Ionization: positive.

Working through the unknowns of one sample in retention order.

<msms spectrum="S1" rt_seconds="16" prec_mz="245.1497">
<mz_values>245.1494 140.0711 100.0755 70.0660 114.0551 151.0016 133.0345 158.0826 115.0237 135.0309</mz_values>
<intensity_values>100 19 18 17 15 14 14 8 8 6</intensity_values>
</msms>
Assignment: Ion formula probably C11H21N2O4+.

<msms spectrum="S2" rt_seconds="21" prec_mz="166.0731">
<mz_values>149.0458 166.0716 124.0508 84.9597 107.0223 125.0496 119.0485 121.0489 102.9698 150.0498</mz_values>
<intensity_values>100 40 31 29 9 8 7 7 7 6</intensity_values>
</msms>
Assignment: Formula candidates: C6H8N5O+, score 0.87. Top candidate: [M+H]+ of C6H7N5O. Under C6H8N5O+: fragment formulas: 149.0458 C6H5N4O+, 124.0508 C5H6N3O+. Precursor loses NH3 to 149.0458.

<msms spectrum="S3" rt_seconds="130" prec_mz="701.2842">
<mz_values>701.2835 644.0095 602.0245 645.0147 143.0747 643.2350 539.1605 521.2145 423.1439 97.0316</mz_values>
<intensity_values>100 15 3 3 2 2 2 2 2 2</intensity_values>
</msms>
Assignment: Ion formula probably C27H50NaO19+. This ion alone may not settle the call.

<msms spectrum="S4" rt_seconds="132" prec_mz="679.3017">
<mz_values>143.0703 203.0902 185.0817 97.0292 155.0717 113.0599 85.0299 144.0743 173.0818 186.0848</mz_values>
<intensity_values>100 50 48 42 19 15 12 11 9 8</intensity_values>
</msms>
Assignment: Ion C27H51O19+, likely [M+H]+ of C27H50O19; structure open.
Fragment ions: 185.0817 C9H13O4+; 173.0818 C8H13O4+; 143.0703 C7H11O3+; 113.0599 C6H9O2+; 97.0292 C5H5O2+

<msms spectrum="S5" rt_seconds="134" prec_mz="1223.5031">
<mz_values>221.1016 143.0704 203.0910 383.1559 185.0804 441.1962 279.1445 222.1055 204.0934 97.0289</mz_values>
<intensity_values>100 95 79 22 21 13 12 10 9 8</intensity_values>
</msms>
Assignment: Low-mass fragments fit 143.0704 C7H11O3+, 97.0289 C5H5O2+.

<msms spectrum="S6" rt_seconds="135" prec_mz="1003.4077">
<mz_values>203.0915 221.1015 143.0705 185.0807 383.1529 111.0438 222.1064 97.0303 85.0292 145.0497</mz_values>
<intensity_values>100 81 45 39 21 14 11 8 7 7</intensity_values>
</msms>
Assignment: Low-mass fragments fit 145.0497 C6H9O4+, 143.0705 C7H11O3+, 85.0292 C4H5O2+.

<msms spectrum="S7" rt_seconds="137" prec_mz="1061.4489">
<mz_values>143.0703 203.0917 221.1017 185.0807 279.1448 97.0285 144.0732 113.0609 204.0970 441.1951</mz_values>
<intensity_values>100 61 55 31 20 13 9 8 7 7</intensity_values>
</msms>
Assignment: Low-mass fragments fit 143.0703 C7H11O3+, 97.0285 C5H5O2+.

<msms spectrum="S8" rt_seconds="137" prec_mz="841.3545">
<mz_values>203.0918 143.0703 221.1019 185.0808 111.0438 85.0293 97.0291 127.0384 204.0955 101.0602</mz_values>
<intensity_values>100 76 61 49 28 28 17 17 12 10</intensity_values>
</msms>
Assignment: Low-mass fragments fit 143.0703 C7H11O3+, 101.0602 C5H9O2+, 97.0291 C5H5O2+.

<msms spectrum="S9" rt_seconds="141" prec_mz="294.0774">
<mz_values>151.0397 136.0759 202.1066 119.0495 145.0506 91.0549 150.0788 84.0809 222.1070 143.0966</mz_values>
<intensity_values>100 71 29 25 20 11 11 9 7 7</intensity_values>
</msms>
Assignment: Low-mass fragments fit 136.0759 C8H10NO+, 91.0549 C7H7+, 84.0809 C5H10N+. Often a marker: 136.0759 (tyrosine immonium); isomers are possible.

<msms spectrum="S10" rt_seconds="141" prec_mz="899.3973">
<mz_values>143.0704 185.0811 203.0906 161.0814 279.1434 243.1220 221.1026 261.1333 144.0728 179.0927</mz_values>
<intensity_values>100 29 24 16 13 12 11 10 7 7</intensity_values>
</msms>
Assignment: Low-mass fragments fit 143.0704 C7H11O3+.

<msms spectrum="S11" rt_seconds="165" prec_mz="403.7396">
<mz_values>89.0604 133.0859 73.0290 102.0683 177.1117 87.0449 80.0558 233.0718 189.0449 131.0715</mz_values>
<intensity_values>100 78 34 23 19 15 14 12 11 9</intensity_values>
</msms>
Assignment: Low-mass fragments fit 133.0859 C6H13O3+, 89.0604 C4H9O2+, 73.0290 C3H5O2+. Often a marker: 133.0859 (polyethylene glycol unit), 89.0604 (polyethylene glycol unit); isomers are possible.

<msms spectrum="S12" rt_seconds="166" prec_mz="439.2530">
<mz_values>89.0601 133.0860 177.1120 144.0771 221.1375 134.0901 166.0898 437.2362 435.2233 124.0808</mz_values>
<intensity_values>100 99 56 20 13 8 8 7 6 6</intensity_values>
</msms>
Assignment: Low-mass fragments fit 144.0771 C5H10N3O2+, 133.0860 C6H13O3+, 89.0601 C4H9O2+. Often a marker: 133.0860 (polyethylene glycol unit), 89.0601 (polyethylene glycol unit); isomers are possible.

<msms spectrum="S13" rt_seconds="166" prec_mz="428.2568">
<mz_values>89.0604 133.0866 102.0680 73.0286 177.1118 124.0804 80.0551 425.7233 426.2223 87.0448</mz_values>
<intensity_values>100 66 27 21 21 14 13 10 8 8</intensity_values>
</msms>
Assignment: Formula candidates: C22H39NO5P+, score 0.49. Low-mass fragments fit 133.0866 C6H13O3+, 89.0604 C4H9O2+, 87.0448 C4H7O2+, 73.0286 C3H5O2+. Often a marker: 133.0866 (polyethylene glycol unit), 89.0604 (polyethylene glycol unit); isomers are possible.

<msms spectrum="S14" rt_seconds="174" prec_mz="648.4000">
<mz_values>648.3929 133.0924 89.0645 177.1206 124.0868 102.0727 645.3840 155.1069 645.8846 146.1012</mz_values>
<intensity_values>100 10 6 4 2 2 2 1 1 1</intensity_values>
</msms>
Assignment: Low-mass fragments fit 155.1069 C9H15O2+, 124.0868 C6H10N3+.

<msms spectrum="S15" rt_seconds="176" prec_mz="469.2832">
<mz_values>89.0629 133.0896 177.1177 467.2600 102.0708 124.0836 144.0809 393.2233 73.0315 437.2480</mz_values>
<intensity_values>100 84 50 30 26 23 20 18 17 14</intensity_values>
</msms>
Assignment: Low-mass fragments fit 144.0809 C10H10N+.
